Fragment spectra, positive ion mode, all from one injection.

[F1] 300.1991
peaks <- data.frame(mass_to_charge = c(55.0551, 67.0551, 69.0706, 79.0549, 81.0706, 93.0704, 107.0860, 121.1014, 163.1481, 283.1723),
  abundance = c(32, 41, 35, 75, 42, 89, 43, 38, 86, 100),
  ion = c("C4H7+", "C5H7+", "C5H9+", "C6H7+", "C6H9+", "C7H9+", "C8H11+", "C9H13+", "C12H19+", NA))
Annotation: The ion is C16H30NO2S+. Retention 389 s.

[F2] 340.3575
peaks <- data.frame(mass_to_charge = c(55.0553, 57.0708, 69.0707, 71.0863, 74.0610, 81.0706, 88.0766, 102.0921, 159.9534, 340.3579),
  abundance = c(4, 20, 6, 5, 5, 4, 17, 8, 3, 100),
  ion = c("C4H7+", "C4H9+", "C5H9+", "C5H11+", "C3H8NO+", "C6H9+", "C4H10NO+", "C5H12NO+", NA, "precursor"))
Annotation: Tentatively Docosanamide, CCCCCCCCCCCCCCCCCCCCCC(N)=O or a related isomer (C22H45NO, [M+H]+). Class: Fatty Acyls. Retention 838 s.
Structure candidates for C22H45NO [M+H]+, most likely first: Docosanamide, CCCCCCCCCCCCCCCCCCCCCC(N)=O 0.62 | not listed 0.38

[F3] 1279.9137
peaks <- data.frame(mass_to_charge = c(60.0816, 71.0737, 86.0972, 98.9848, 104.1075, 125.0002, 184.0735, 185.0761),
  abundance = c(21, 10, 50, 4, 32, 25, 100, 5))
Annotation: Fragments with one fitting formula: 104.1075 C5H14NO+, 86.0972 C5H12N+, 60.0816 C3H10N+. Retention 652 s.

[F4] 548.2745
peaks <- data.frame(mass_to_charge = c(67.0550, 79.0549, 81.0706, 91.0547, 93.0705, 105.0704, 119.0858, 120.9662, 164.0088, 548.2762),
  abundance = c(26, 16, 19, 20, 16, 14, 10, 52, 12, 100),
  ion = c("C5H7+", "C6H7+", "C6H9+", "C7H7+", "C7H9+", "C8H9+", "C9H11+", NA, "C2H8NNaO4P+", "precursor"))
Annotation: The ion is C27H44NNaO7P+. Class: Glycerophospholipids. This ion alone may not settle the call. Retention 578 s.

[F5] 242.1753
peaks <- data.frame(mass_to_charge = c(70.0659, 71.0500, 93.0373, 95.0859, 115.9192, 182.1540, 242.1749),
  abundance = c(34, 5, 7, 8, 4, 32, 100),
  ion = c("C4H8N+", "C4H7O+", NA, "C7H11+", NA, "C11H20NO+ (loss of C2H4O2)", "precursor"))
Annotation: C13H24NO3+; most likely C13H23NO3 as [M+H]+. No structure assigned. Retention 324 s.

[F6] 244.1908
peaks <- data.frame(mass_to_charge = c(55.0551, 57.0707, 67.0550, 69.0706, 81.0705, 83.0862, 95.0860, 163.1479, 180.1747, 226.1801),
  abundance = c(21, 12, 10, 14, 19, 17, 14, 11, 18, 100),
  ion = c("C4H7+", "C4H9+", "C5H7+", "C5H9+", "C6H9+", "C6H11+", "C7H11+", "C12H19+ (loss of CH7NO3)", "C12H22N+ (loss of CH2O2 + H2O)", NA))
Annotation: C13H26NO3+; most likely C13H25NO3 as [M+H]+. No structure assigned. Class: Fatty Acyls. Retention 384 s.
Structure candidates for C13H25NO3 [M+H]+, most likely first: 13-amino-13-oxotridecanoic acid, NC(=O)CCCCCCCCCCCC(=O)O (in silico) 0.21 | not listed 0.79

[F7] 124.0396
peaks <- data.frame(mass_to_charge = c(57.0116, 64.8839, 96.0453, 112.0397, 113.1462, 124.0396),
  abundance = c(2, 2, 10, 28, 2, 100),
  ion = c(NA, NA, "C5H6NO+ (loss of CO)", NA, NA, "precursor"))
Annotation: C6H6NO2+; most likely C6H5NO2 as [M+H]+. No structure assigned. Retention 983 s.
Structure candidates for C6H5NO2 [M+H]+, most likely first: Isonicotinic acid, O=C(O)c1ccncc1 0.15 | not listed 0.85

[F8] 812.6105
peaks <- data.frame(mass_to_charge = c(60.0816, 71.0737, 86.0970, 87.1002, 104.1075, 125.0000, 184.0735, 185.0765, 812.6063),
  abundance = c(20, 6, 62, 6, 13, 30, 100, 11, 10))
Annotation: Fragments with one fitting formula: 104.1075 C5H14NO+, 86.0970 C5H12N+, 60.0816 C3H10N+. Retention 680 s.

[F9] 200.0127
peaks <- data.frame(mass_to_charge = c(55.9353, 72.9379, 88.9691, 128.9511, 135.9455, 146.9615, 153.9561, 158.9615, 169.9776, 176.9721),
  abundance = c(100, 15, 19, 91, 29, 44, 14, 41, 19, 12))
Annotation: Reads as inorganic or metal-containing ion. Retention 938 s.

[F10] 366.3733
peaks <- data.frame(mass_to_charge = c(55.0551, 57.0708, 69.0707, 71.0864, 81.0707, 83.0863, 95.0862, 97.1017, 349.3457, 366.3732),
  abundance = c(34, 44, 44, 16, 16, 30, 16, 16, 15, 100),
  ion = c("C4H7+", "C4H9+", "C5H9+", "C5H11+", "C6H9+", "C6H11+", "C7H11+", "C7H13+", NA, "precursor"))
Annotation: C24H48NO+; most likely C24H47NO as [M+H]+. No structure assigned. Class: Fatty Acyls. Retention 842 s.

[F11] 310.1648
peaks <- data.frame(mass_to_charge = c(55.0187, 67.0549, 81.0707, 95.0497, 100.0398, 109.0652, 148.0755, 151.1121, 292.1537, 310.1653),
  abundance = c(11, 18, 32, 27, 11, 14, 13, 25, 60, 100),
  ion = c("C3H3O+", "C5H7+", "C6H9+", "C6H7O+", "C4H6NO2+", "C7H9O+", "C9H10NO+", "C10H15O+", NA, "precursor"))
Annotation: The ion is C16H24NO5+. Retention 442 s.

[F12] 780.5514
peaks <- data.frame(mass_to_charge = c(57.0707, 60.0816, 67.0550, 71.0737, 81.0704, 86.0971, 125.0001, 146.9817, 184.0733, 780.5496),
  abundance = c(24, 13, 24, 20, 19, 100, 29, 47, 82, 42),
  ion = c("C4H9+", "C3H10N+", "C5H7+", NA, "C6H9+", "C5H12N+", NA, "C2H5NaO4P+", NA, "precursor"))
Annotation: Probably PC 34:2, C42H80NO8P, as [M+Na]+. This ion alone may not settle the call. Retention 641 s.

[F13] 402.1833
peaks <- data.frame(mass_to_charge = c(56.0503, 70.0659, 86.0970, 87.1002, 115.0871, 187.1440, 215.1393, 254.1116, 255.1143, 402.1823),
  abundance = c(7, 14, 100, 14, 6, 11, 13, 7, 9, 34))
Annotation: Fragments with one fitting formula: 115.0871 C5H11N2O+, 86.0970 C5H12N+, 70.0659 C4H8N+, 56.0503 C3H6N+. Retention 290 s.

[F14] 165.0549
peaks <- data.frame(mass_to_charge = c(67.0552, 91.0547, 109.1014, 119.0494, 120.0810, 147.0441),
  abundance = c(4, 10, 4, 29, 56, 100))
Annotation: Mass differences fit H2O to 147.0441, CH2O2 to 119.0494. Fragments with one fitting formula: 91.0547 C7H7+. Retention 319 s.

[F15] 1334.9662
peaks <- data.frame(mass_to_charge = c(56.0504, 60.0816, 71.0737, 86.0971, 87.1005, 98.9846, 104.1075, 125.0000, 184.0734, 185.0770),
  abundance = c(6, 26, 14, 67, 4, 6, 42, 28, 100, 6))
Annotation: Fragments with one fitting formula: 104.1075 C5H14NO+, 86.0971 C5H12N+, 60.0816 C3H10N+. Retention 772 s.

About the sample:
Organism: Mus musculus domesticus
MS platform: Q Exactive
Material: serum
Dataset: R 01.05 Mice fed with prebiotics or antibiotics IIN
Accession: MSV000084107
